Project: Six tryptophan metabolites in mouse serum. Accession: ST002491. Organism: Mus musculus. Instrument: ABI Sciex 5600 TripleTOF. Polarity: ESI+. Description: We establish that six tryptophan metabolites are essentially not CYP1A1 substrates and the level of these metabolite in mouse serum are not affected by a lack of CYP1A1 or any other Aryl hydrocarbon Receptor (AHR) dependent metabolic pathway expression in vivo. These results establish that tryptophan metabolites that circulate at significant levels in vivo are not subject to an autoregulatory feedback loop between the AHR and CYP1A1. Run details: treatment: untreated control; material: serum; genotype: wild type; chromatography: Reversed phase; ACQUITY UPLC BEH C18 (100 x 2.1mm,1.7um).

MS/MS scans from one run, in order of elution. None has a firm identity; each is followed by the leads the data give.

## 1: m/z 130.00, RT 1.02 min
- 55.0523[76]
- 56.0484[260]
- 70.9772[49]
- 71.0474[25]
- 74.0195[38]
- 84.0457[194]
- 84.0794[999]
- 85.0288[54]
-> Reads as inorganic or metal-containing ion. A better scan would help confirm this.

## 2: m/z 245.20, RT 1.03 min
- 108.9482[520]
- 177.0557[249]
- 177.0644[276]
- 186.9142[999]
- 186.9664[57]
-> Reads as inorganic or metal-containing ion. A better scan would help confirm this.

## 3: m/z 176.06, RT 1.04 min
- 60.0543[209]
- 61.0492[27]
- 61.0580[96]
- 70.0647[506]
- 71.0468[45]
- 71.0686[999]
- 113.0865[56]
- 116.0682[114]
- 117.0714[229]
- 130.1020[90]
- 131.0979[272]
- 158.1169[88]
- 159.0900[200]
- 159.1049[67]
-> Reads as inorganic or metal-containing ion. A better scan would help confirm this.

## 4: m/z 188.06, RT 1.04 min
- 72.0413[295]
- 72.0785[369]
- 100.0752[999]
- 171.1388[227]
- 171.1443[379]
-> Reads as inorganic or metal-containing ion. A better scan would help confirm this.

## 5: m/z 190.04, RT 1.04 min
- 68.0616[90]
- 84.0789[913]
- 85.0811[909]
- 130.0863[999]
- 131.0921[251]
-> Reads as inorganic or metal-containing ion. A better scan would help confirm this.

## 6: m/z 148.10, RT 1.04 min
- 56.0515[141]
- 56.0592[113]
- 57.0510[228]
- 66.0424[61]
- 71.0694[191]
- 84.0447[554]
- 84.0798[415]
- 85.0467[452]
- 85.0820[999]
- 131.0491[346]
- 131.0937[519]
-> Reads as inorganic or metal-containing ion. A better scan would help confirm this.

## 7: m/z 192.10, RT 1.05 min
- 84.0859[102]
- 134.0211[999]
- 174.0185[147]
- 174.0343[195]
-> Reads as inorganic or metal-containing ion. A better scan would help confirm this.

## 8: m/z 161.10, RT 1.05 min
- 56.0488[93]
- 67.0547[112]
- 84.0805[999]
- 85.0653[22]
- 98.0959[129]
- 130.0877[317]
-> Reads as inorganic or metal-containing ion. A better scan would help confirm this.

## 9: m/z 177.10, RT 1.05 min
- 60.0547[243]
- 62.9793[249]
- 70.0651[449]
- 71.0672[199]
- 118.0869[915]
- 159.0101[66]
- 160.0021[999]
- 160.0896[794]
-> Reads as inorganic or metal-containing ion. A better scan would help confirm this.

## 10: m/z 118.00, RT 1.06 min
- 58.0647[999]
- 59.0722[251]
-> Reads as inorganic or metal-containing ion. A better scan would help confirm this.

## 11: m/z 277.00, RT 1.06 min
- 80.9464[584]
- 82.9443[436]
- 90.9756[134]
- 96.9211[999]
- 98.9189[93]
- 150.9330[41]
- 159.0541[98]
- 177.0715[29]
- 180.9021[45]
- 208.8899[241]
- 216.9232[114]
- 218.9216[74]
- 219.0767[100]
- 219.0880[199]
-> Reads as inorganic or metal-containing ion.

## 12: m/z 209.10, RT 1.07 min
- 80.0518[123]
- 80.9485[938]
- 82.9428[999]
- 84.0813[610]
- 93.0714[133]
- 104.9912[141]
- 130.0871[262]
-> Reads as inorganic or metal-containing ion.

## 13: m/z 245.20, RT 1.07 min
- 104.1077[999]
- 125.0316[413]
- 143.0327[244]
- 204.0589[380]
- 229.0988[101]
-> Reads as inorganic or metal-containing ion. A better scan would help confirm this.

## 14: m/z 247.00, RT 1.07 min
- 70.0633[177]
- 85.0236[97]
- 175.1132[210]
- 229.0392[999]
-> Reads as inorganic or metal-containing ion. A better scan would help confirm this.

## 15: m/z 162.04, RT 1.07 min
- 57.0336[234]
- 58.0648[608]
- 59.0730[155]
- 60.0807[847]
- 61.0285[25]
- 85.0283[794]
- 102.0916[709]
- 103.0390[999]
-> Unknown.
